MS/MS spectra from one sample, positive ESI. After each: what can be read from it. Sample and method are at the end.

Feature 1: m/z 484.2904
97.0652 16 C6H9O+
109.1015 15 C8H13+
123.0806 100
139.0754 42 C8H11O2+
153.0909 14 C9H13O2+
167.0704 19 C9H11O3+
197.0808 25 C10H13O4+
197.1173 53 C11H17O3+
223.0964 18 C12H15O4+
391.2117 25 C22H31O6+
-> C25H42NO8+; most likely C25H38O8 as [M+NH4]+. No structure assigned. (p = 0.86). Eluted at 629 s.

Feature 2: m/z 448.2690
123.0806 10
151.0754 10 C9H11O2+
169.0860 14 C9H13O3+
197.0808 24 C10H13O4+
329.1746 38 C20H25O4+
343.2267 22 C22H31O3+
347.1856 9 C20H27O5+
369.2423 100 C24H33O3+
371.2215 15
385.2371 8
-> C25H38NO6+; most likely C25H34O6 as [M+NH4]+. No structure assigned. (p = 0.86). Eluted at 624 s.

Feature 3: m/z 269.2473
81.0705 33 C6H9+
83.0860 32 C6H11+
95.0861 50 C7H11+
107.0859 33 C8H11+
109.1015 100 C8H13+
121.1013 34
123.1171 76 C9H15+
137.1325 41 C10H17+
149.1326 37
163.1478 26
-> C17H33O2+; most likely C17H32O2 as [M+H]+. No structure assigned. (p = 0.83). Eluted at 633 s.

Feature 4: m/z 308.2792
83.0859 2
85.1017 23 C6H13+
89.0602 100
98.9845 2
99.1172 1
107.0706 7 C4H11O3+
133.0860 26
151.0964 92 C6H15O4+
229.2162 2
291.2527 19
-> Tentatively 2-[2-(2-decoxyethoxy)ethoxy]ethanol, CCCCCCCCCCOCCOCCOCCO or a related isomer (C16H34O4, [M+NH4]+). Likely class: Organooxygen compounds. (p = 0.56). Eluted at 616 s.
Possible structures for C16H34O4 [M+NH4]+ (probability): 2-[2-(2-decoxyethoxy)ethoxy]ethanol, CCCCCCCCCCOCCOCCOCCO: 56%; 2-[2-[2-(8-methylnonoxy)ethoxy]ethoxy]ethanol, CC(C)CCCCCCCOCCOCCOCCO: 11%; none of these: 33%

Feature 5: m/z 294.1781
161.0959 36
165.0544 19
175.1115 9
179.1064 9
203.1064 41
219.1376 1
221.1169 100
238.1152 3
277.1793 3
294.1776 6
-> Ion formula C17H25O4+; adduct and structure open. The selected precursor is its M+1 isotope peak. Eluted at 624 s.

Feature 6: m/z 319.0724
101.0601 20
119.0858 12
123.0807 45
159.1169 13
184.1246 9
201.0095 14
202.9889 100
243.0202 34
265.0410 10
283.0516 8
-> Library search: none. Formula candidates: C13H16N2NaO4S+ 0.27. By mass alone: 159.1169 C12H15+, 119.0858 C9H11+, 101.0601 C5H9O2+. Eluted at 592 s.

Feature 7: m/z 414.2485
95.0860 7 C7H11+
97.0653 10 C6H9O+
99.0810 39 C6H11O+
109.0651 8 C7H9O+
127.0756 70 C7H11O2+
145.0860 38 C7H13O3+
197.0810 31 C10H13O4+
225.1488 8 C13H21O3+
305.1382 8
323.1489 100
-> Best ion formula, uncertain: C21H36NO7+. (p = 0.72). Eluted at 596 s.

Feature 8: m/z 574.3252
81.0706 10 C6H9+
83.0861 10 C6H11+
85.1018 10 C6H13+
95.0861 20 C7H11+
109.1015 13 C8H13+
123.1171 7 C9H15+
239.2368 19 C16H31O+
257.2474 7 C16H33O2+
313.2737 100 C19H37O3+
331.2842 10 C19H39O4+
-> A weak lead: SQMG 16:0, C25H48O11S, [M+NH4]+. (p = 0.59). Eluted at 613 s.

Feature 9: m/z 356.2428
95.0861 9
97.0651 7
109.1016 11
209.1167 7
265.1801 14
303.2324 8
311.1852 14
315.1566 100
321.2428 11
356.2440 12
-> Best ion formula, uncertain: C19H34NO5+. Some main peaks are unassigned, so the spectrum may be mixed. Eluted at 580 s.

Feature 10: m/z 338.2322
89.0603 10
91.0548 8 C7H7+
149.0598 6 C9H9O2+
181.0496 17 C9H9O4+
191.0701 11
205.1222 11 C13H17O2+
209.1170 22 C12H17O3+
237.1121 100 C13H17O4+
293.1745 31
338.2347 7 C19H32NO4+ (precursor)
-> Best ion formula, uncertain: C19H32NO4+. (p = 0.80). Eluted at 600 s.

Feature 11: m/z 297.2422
95.0860 33 C7H11+
107.0859 17 C8H11+
109.1015 89 C8H13+
121.1014 22
123.1170 24 C9H15+
137.0961 41
149.1325 40 C11H17+
233.2263 22 C17H29+
261.2213 18 C18H29O+
279.2317 100
-> C18H33O3+; most likely C18H32O3 as [M+H]+. No structure assigned. (p = 0.76). Eluted at 610 s.

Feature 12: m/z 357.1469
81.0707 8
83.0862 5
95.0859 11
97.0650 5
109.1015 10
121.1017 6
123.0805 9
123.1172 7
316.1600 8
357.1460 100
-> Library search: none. Formula: undetermined. By mass alone: 123.1172 C9H15+, 109.1015 C8H13+, 97.0650 C6H9O+, 95.0859 C7H11+, 83.0862 C6H11+, 81.0707 C6H9+. Eluted at 604 s.

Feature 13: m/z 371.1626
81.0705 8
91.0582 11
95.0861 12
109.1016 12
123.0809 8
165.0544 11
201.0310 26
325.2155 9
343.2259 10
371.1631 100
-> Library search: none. Formula: undetermined. By mass alone: 109.1016 C8H13+, 95.0861 C7H11+, 81.0705 C6H9+. Eluted at 631 s.

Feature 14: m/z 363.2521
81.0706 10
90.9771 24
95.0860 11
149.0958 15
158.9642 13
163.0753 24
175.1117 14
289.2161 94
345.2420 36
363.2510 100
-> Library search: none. Formula: undetermined. Losses from the precursor: H2O to 345.2420. By mass alone: 95.0860 C7H11+, 81.0706 C6H9+. Eluted at 611 s.

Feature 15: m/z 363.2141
81.0704 4 C6H9+
90.9772 9
95.0857 5 C7H11+
109.1014 3 C8H13+
123.0805 5
134.0601 5
158.9639 5
167.0316 4 C6H8NaO4+
345.2046 8 C19H30NaO4+
363.2144 100 C19H32NaO5+ (precursor)
-> Best ion formula, uncertain: C19H32NaO5+. (p = 0.54). Eluted at 592 s.

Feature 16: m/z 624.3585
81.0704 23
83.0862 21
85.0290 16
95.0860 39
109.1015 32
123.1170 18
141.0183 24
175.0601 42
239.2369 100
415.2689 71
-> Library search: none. Formula: undetermined. By mass alone: 123.1170 C9H15+, 109.1015 C8H13+, 95.0860 C7H11+, 85.0290 C4H5O2+, 83.0862 C6H11+, 81.0704 C6H9+. Eluted at 627 s.

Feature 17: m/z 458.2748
95.0860 39 C7H11+
97.0653 45 C6H9O+
99.0809 38 C6H11O+
101.0601 40 C5H9O2+
111.0808 37 C7H11O+
113.0601 24 C6H9O2+
123.0806 54
189.1122 29 C9H17O4+
197.0808 100 C10H13O4+
225.1484 49 C13H21O3+
-> C23H40NO8+; most likely C23H36O8 as [M+NH4]+. No structure assigned. (p = 0.85). Eluted at 609 s.

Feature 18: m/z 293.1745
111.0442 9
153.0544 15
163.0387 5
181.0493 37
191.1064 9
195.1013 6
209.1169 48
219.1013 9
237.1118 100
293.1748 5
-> C17H25O4+; most likely C17H24O4 as [M+H]+. No structure assigned. Eluted at 607 s.

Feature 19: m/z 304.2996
91.0547 41 C7H7+
212.2372 25 C14H30N+
304.2998 100 C21H38N+ (precursor)
-> Benzododecinium, CCCCCCCCCCCC[N+](C)(C)Cc1ccccc1 or a close isomer (C21H38N, [M]+). Likely class: Benzene and substituted derivatives. (p = 0.97). Eluted at 606 s.
Possible structures for C21H38N [M]+ (probability): Benzododecinium, CCCCCCCCCCCC[N+](C)(C)Cc1ccccc1: 97%; none of these: 3%

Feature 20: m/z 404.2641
95.0860 9 C7H11+
97.0653 13 C6H9O+
99.0445 21 C5H7O2+
99.0809 100 C6H11O+
101.0601 34 C5H9O2+
111.0808 5 C7H11O+
121.1013 5
123.0805 7
139.1119 7 C9H15O+
331.1310 8
-> C20H38NO7+; most likely C20H34O7 as [M+NH4]+. No structure assigned. (p = 0.86). Eluted at 581 s.

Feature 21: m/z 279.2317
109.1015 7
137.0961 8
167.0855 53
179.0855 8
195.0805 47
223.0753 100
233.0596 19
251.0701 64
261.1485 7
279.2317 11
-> Ion formula C18H31O2+; adduct and structure open. This scan alone may not settle the call. Some main peaks are unassigned, so the spectrum may be mixed. Eluted at 610 s.

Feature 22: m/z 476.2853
76.0399 100 C2H6NO2+
81.0705 66 C6H9+
83.0861 42 C6H11+
95.0860 76 C7H11+
97.0654 43 C6H9O+
109.1016 54 C8H13+
121.1015 38
237.2208 40
340.2479 66
358.2587 64 C19H36NO5+
-> C23H42NO9+; most likely C23H41NO9 as [M+H]+. No structure assigned. (p = 0.86). Eluted at 606 s.

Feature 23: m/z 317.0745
88.0762 10
101.0601 20 C5H9O2+
106.0866 21
119.0858 12 C9H11+
123.0806 44
159.1169 13 C12H15+
199.0116 15 C9H12Br+
200.9909 100 C8H10BrO+
241.0221 33 C11H14BrO+
263.0429 11 C14H16Br+
-> C14H22BrO3+; most likely C14H21BrO3 as [M+H]+. No structure assigned. (p = 0.82). Eluted at 592 s.

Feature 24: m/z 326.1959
139.0390 22 C7H7O3+
153.0910 21 C9H13O2+
165.0910 14 C10H13O2+
195.1016 60 C11H15O3+
207.1016 18 C12H15O3+
209.1535 100 C13H21O2+
225.1120 14 C12H17O4+
253.1069 52 C13H17O5+
281.1746 28
309.1694 21
-> C17H28NO5+; most likely C17H24O5 as [M+NH4]+. No structure assigned. (p = 0.87). Eluted at 610 s.

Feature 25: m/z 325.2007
111.0443 5 C6H7O2+
153.0546 8 C8H9O3+
191.1066 6 C12H15O2+
209.1171 100 C12H17O3+
223.0752 10
237.1120 91 C13H17O4+
251.0700 11
269.1381 19
293.1744 9
325.2019 5 C18H29O5+ (precursor)
-> C18H29O5+; most likely C18H28O5 as [M+H]+. No structure assigned. (p = 0.83). Eluted at 608 s.

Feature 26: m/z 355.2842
83.0862 34 C6H11+
95.0861 27 C7H11+
98.9846 33
101.0965 27 C6H13O+
109.1016 58 C8H13+
123.1171 17 C9H15+
143.0104 16
151.1483 21 C11H19+
199.0730 100
255.1355 28
-> C21H39O4+; most likely C21H38O4 as [M+H]+. No structure assigned. (p = 0.80). Eluted at 620 s.
Possible structures for C21H38O4 [M+H]+ (probability): CCC=CC(CC)CC(C)CC1(CC)CC(CC)C(CC(=O)O)OO1: 10%; none of these: 90%

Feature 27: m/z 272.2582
81.0704 7 C6H9+
83.0862 13 C6H11+
85.1017 7 C6H13+
90.0555 11 C3H8NO2+
97.1018 10 C7H13+
219.2106 7 C16H27+
237.2208 8
244.2635 54 C15H34NO+
254.2478 36 C16H32NO+
272.2584 100 C16H34NO2+ (precursor)
-> A weak lead: NAE 14:0, C16H33NO2, [M+H]+. (p = 0.52). Eluted at 630 s.

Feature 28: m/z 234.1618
81.0704 13 C6H9+
83.0861 31 C6H11+
97.1016 25 C7H13+
100.0761 12 C5H10NO+
107.0859 11 C8H11+
111.0808 11 C7H11O+
163.1481 35
181.1586 19
198.1853 18 C12H24NO+
234.1620 100 C12H25ClNO+ (precursor)
-> Best ion formula, uncertain: C12H25ClNO+. (p = 0.79). Eluted at 586 s.

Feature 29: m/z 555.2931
81.0705 10 C6H9+
83.0862 8 C6H11+
85.1017 9 C6H13+
95.0860 16 C7H11+
98.9846 31 H4O4P+
109.1015 9 C8H13+
155.0103 100 C3H8O5P+
239.2370 6 C16H31O+
313.2735 74
317.0633 5 C9H18O10P+
-> Likely the lipid LPI 16:0 (C25H49O12P, [M+H-H2O]+). (p = 0.83). Eluted at 600 s.

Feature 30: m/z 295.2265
95.0860 63 C7H11+
109.1016 90 C8H13+
121.1014 66
123.0806 58
149.1325 100 C11H17+
221.1178 79
222.1207 58
239.1244 55
277.2167 53 C18H29O2+
295.2265 66 C18H31O3+ (precursor)
-> Ion formula C18H31O3+; adduct and structure open. This scan alone may not settle the call. (p = 0.97). Eluted at 609 s.

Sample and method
Acquired on: Q Exactive
Sample metadata: method: positive mode; run type: blank
Dataset: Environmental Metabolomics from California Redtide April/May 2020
